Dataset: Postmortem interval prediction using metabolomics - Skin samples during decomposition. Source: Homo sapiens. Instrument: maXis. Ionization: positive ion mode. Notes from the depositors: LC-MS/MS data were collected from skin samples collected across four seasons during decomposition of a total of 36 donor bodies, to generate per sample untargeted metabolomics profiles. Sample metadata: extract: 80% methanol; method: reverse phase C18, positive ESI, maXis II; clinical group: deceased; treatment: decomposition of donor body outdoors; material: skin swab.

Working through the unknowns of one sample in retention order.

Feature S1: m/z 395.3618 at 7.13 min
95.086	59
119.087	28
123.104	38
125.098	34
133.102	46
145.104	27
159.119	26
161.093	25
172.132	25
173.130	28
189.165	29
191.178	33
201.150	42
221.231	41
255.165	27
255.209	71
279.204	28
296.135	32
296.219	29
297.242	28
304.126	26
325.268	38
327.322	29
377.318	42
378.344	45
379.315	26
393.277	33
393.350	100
Best ion formula, uncertain: C29H47+. A better scan would help confirm this.

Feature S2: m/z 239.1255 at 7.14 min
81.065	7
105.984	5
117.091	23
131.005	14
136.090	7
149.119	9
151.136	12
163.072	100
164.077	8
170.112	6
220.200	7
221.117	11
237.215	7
The ion is C13H19O4+. A better scan would help confirm this. Some main peaks are unassigned, so the spectrum may be mixed.

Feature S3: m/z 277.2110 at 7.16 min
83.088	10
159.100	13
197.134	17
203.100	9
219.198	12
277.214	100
The ion is C16H30NaO2+. Another ion of the same compound would help confirm this.

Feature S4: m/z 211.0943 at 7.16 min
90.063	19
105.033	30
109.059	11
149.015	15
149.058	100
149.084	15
The ion is C11H15O4+. A better scan would help confirm this. Some main peaks are unassigned, so the spectrum may be mixed.

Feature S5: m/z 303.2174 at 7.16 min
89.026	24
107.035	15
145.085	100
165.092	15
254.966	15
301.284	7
Best ion formula, uncertain: C16H31O5+. A better scan would help confirm this.
Chance of each structure for C16H30O5 [M+H]+: 22% dibutyl 2-butoxybutanedioate, CCCCOC(=O)CC(OCCCC)C(=O)OCCCC | 7% bis(2-methylpropyl) 2-(2-methylpropoxy)butanedioate, CC(C)COC(=O)CC(OCC(C)C)C(=O)OCC(C)C | 71% none of these
Peak formulas, by exact mass: 107.035 C3H7O4+ (C13H24O lost) | 145.085 C7H13O3+ (C9H18O2 lost) | 165.092 C10H13O2+ (C6H18O3 lost)

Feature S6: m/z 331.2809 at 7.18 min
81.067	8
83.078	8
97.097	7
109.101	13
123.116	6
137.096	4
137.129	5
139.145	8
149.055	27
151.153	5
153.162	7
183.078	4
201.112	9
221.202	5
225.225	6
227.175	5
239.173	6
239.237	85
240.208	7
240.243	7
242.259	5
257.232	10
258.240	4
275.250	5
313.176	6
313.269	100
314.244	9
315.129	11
Best ion formula, uncertain: C19H39O4+.

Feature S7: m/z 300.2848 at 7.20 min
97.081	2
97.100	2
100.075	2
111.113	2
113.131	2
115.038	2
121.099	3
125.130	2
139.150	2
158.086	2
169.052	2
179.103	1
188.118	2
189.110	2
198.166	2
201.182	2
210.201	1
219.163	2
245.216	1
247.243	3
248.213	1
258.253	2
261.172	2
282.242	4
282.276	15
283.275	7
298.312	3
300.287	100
Mass differences fit H2O to 282.276. Low-mass fragments fit 97.100 C7H13+. No formula scored well. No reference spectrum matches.

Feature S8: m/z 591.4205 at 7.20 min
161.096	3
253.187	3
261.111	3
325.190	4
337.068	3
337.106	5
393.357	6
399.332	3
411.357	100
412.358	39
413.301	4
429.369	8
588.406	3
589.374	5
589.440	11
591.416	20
Best ion formula, uncertain: C35H59O7+. A better scan would help confirm this. Some main peaks are unassigned, so the spectrum may be mixed.

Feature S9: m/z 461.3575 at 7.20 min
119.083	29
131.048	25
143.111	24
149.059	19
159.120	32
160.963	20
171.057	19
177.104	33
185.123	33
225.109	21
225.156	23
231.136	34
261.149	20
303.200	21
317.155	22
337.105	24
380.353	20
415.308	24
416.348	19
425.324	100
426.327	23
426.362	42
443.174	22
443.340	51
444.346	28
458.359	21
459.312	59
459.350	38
Best ion formula, uncertain: C29H49O4+. A better scan would help confirm this. Some main peaks are unassigned, so the spectrum may be mixed.

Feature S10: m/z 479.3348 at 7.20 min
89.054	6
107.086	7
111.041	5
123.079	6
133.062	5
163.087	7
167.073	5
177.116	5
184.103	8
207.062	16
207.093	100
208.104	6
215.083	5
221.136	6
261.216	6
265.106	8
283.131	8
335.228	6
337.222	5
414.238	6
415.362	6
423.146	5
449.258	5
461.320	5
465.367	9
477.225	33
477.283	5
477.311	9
Best ion formula, uncertain: C26H48NaO6+. A better scan would help confirm this. Some main peaks are unassigned, so the spectrum may be mixed.

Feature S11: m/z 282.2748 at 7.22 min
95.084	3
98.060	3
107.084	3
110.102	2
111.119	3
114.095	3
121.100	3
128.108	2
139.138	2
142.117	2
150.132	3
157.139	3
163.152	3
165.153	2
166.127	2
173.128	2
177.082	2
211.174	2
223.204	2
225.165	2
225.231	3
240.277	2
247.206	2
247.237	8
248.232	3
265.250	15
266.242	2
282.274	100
Mass differences fit NH3 to 265.250, H2O + NH3 to 247.237, C3H9N to 223.204. No formula scored well. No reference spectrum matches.

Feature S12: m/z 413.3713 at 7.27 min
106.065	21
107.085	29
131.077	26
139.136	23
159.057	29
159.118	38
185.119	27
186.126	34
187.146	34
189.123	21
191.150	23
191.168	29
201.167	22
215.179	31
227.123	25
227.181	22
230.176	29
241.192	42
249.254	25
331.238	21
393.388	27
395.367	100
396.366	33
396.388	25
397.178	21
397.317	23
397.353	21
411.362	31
Tentative formulas, best first: C24H49N2O3+ (73% of fragment height). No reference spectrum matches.

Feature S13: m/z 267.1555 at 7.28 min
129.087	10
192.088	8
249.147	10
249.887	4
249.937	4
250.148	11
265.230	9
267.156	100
The ion is C15H23O4+. A better scan would help confirm this.

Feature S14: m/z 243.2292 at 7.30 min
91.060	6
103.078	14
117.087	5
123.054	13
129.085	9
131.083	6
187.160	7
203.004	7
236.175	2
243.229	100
Best ion formula, uncertain: C15H31O2+. A better scan would help confirm this.

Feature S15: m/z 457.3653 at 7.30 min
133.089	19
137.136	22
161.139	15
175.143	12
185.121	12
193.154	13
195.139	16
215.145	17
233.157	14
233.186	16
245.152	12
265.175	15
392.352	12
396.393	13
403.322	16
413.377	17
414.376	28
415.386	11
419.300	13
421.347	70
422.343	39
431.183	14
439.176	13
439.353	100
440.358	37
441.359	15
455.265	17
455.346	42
Mass differences fit H2O to 439.353, 2 H2O to 421.347, CO2 to 413.377. Low-mass fragments fit 161.139 C6H17N4O+. Tentative formulas, best first: C25H49N2O5+ (60% of fragment height). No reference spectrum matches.

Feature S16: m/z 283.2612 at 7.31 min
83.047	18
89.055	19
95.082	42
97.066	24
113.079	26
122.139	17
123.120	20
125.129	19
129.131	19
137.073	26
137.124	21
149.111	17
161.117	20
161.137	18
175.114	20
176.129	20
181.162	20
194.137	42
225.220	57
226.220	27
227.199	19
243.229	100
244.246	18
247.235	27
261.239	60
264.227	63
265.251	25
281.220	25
Best ion formula, uncertain: C18H35O2+. Some main peaks are unassigned, so the spectrum may be mixed.

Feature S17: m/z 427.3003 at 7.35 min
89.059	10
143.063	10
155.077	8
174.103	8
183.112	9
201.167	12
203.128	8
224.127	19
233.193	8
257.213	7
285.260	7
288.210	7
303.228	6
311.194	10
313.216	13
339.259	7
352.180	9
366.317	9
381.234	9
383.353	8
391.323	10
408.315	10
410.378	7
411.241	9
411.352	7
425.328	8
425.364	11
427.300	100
Mass differences fit HCl to 391.323. Low-mass fragments fit 89.059 C4H9O2+. Possible markers: 89.059 (polyethylene glycol unit). No formula scored well. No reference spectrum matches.

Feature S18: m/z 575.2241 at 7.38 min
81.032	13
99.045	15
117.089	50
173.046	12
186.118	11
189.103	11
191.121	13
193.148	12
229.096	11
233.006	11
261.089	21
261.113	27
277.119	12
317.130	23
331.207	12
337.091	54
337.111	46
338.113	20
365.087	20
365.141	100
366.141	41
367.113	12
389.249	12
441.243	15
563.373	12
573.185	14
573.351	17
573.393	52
C31H36NaO9+; most likely C31H36O9 as [M+Na]+. No structure assigned. A better scan would help confirm this.
Peak formulas, by exact mass: 99.045 C5H7O2+ | 173.046 C7H9O5+ | 261.113 C15H17O4+ | 337.111 C20H17O5+ | 365.141 C22H21O5+ | 367.113 C19H20NaO6+

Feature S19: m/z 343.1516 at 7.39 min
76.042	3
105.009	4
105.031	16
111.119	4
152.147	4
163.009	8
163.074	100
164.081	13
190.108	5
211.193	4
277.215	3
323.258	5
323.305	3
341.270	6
[M+H]+ of C20H22O5; a weak lead is Di(propylene glycol) dibenzoate, CC(COCC(C)OC(=O)c1ccccc1)OC(=O)c1ccccc1 or something close to it. A better scan would help confirm this.
Chance of each structure for C20H22O5 [M+H]+: 44% Di(propylene glycol) dibenzoate, CC(COCC(C)OC(=O)c1ccccc1)OC(=O)c1ccccc1 | 56% none of these
Peak formulas, by exact mass: 163.074 C10H11O2+ (C10H12O3 lost)
